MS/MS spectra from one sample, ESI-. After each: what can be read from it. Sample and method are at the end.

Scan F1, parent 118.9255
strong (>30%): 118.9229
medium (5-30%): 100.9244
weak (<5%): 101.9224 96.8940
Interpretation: Reads as inorganic or metal-containing ion. This scan alone may not settle the call. Confidence 0.78. The spectrum may be mixed. Retention time: 35.6 min. CE 21.5.

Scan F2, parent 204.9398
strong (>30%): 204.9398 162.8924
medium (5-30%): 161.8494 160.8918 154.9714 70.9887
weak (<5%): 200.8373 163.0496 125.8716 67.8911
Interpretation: Reads as inorganic or metal-containing ion. Confidence 0.80. Retention time: 35.6 min. CE 21.5.

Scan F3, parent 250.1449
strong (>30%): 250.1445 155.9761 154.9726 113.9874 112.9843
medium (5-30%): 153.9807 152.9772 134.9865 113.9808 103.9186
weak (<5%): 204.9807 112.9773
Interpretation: Reads as inorganic or metal-containing ion. Confidence 0.80. The spectrum may be mixed. Retention time: 35.5 min. CE 21.5.

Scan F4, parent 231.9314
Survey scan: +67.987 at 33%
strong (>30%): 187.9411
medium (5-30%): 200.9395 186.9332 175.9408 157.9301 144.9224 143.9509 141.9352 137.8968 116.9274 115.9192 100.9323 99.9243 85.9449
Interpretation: Reads as inorganic or metal-containing ion. Confidence 0.80. Retention time: 35.5 min. CE 21.5.

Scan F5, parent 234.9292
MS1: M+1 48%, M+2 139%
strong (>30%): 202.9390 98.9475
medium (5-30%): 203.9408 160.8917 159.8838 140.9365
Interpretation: Reads as inorganic or metal-containing ion. Confidence 0.80. Retention time: 35.5 min. CE 21.5.

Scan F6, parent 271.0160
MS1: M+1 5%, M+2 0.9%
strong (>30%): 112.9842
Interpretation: Reads as inorganic or metal-containing ion. Confidence 0.80. Retention time: 35.6 min. CE 21.5.

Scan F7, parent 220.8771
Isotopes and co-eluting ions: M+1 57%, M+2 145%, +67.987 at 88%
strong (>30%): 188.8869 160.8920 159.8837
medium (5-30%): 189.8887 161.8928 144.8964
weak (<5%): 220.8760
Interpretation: Reads as inorganic or metal-containing ion. Confidence 0.80. Retention time: 35.6 min. CE 21.5.

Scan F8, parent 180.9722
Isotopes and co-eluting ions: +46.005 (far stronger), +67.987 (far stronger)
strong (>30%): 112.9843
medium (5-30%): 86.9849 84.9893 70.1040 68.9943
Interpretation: Reads as inorganic or metal-containing ion. Confidence 0.80. Retention time: 35.5 min. CE 21.5.

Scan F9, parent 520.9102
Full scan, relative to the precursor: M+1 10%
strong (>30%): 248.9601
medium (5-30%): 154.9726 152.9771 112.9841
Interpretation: Reads as inorganic or metal-containing ion. Confidence 0.80. Retention time: 35.6 min. CE 21.5.

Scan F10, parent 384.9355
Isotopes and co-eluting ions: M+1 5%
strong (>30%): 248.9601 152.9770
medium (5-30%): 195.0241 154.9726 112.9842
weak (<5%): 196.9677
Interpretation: Reads as inorganic or metal-containing ion. Confidence 0.80. Retention time: 35.6 min. CE 21.5.

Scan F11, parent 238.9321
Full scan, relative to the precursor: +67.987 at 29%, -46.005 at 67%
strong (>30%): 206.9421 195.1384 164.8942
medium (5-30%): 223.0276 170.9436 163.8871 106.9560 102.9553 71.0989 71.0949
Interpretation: Reads as inorganic or metal-containing ion. Confidence 0.80. Retention time: 35.6 min. CE 21.5.

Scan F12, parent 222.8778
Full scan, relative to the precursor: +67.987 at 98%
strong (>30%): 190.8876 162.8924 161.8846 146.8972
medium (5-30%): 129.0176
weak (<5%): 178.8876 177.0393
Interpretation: Reads as inorganic or metal-containing ion. Confidence 0.80. Retention time: 35.6 min. CE 21.5.

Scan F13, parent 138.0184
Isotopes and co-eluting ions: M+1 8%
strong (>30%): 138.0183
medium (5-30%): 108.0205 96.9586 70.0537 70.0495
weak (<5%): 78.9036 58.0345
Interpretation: Reads as inorganic or metal-containing ion. This scan alone may not settle the call. Confidence 0.78. Retention time: 35.6 min. CE 21.5.

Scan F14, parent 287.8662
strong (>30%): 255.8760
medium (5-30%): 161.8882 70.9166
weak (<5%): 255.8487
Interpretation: Reads as inorganic or metal-containing ion. This scan alone may not settle the call. Confidence 0.78. Retention time: 35.5 min. CE 21.5.

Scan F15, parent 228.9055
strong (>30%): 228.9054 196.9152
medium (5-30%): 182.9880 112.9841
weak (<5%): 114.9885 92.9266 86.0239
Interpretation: Reads as inorganic or metal-containing ion. Confidence 0.80. Retention time: 35.6 min. CE 21.5.

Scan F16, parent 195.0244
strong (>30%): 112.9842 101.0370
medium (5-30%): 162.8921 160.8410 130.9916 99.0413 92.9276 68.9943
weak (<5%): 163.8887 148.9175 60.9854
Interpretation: Reads as inorganic or metal-containing ion. Confidence 0.80. Retention time: 35.5 min. CE 21.5.

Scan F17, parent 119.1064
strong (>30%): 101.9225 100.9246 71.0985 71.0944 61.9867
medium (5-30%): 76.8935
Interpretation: Reads as inorganic or metal-containing ion. This scan alone may not settle the call. Confidence 0.78. The spectrum may be mixed. Retention time: 35.6 min. CE 21.5.

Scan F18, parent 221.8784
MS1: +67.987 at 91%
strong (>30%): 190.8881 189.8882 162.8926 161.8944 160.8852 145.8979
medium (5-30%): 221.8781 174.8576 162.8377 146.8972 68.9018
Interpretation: Reads as inorganic or metal-containing ion. Confidence 0.80. Retention time: 35.6 min. CE 21.5.

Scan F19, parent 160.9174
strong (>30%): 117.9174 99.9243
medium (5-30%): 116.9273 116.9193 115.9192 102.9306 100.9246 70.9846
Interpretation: Reads as inorganic or metal-containing ion. Confidence 0.80. The spectrum may be mixed. Retention time: 35.5 min. CE 21.5.

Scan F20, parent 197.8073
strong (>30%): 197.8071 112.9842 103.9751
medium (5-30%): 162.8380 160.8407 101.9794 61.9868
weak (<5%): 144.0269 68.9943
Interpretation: Reads as inorganic or metal-containing ion. Confidence 0.80. The spectrum may be mixed. Retention time: 35.6 min. CE 21.5.

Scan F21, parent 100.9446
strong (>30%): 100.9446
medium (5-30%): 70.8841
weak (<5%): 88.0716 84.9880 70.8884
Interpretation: Reads as inorganic or metal-containing ion. Confidence 0.65. The spectrum may be mixed. Retention time: 35.6 min. CE 21.5.

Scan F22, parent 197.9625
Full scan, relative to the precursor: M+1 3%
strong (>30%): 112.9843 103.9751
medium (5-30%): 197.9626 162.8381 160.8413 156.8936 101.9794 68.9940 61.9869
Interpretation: Reads as inorganic or metal-containing ion. Confidence 0.80. Retention time: 35.5 min. CE 21.5.

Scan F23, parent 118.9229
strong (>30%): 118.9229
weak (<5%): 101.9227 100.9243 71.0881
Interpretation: Reads as inorganic or metal-containing ion. This scan alone may not settle the call. Confidence 0.78. Retention time: 35.6 min. CE 21.5.

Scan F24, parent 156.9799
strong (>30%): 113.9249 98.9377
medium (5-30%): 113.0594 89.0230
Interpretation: Reads as inorganic or metal-containing ion. Confidence 0.80. The spectrum may be mixed. Retention time: 35.6 min. CE 21.5.

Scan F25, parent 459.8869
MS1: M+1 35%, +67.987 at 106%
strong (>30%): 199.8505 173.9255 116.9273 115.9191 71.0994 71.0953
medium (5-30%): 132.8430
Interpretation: Reads as inorganic or metal-containing ion. Confidence 0.80. Retention time: 35.6 min. CE 21.5.

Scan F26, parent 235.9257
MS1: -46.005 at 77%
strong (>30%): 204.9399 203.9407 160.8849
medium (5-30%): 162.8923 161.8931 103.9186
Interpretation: Reads as inorganic or metal-containing ion. Confidence 0.80. Retention time: 35.6 min. CE 21.5.

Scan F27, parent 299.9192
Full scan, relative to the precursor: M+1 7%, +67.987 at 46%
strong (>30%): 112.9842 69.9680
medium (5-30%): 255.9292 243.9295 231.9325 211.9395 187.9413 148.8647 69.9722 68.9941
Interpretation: Reads as inorganic or metal-containing ion. Confidence 0.80. Retention time: 35.5 min. CE 21.5.

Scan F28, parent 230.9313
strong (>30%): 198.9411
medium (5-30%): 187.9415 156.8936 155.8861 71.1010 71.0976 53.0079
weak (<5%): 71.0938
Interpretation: Reads as inorganic or metal-containing ion. Confidence 0.80. Retention time: 35.6 min. CE 21.5.

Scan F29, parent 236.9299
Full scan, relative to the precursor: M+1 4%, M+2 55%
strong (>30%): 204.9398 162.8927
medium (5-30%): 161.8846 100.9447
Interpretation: Reads as inorganic or metal-containing ion. Confidence 0.80. Retention time: 35.6 min. CE 21.5.

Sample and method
Sample origin: Solanum lycopersicum
Acquired on: Thermo Q Exactive Plus Orbitrap
Preparation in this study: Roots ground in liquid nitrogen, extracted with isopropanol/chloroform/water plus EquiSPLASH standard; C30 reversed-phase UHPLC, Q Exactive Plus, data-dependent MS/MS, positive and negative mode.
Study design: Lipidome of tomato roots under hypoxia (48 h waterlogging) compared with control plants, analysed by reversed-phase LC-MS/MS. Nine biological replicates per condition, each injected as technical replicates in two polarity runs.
Sample metadata: treatment: control (no waterlogging); material: roots; strain: Moneymaker; extract: isopropanol/chloroform/methanol lipid extraction; method: C30 reversed phase, negative mode
Dataset: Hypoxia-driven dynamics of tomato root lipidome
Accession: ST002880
